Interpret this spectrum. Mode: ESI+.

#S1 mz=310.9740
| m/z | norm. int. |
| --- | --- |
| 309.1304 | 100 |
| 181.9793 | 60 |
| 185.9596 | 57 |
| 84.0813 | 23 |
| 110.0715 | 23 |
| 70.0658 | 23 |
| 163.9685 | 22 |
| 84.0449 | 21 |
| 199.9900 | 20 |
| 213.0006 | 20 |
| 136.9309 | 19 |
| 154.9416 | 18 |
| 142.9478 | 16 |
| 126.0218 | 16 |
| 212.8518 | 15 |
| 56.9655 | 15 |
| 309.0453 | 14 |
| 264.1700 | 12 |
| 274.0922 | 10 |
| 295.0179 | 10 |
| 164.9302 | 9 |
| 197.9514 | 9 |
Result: Low-mass fragments fit 110.0715 C5H8N3+, 84.0813 C5H10N+, 84.0449 C4H6NO+, 70.0658 C4H8N+. No confident formula. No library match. RT = 0.4 min

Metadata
Organism or sample type: Mus musculus
Acquired on: Q Exactive
Study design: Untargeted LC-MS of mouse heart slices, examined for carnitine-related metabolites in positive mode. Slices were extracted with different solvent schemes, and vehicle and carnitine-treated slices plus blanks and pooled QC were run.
Material: heart slices
Method: C8 column, positive mode, Q Exactive
Extract: aqueous only, no organic extraction
Latitude and longitude as deposited: 35.19 N, 97.44 W
Study: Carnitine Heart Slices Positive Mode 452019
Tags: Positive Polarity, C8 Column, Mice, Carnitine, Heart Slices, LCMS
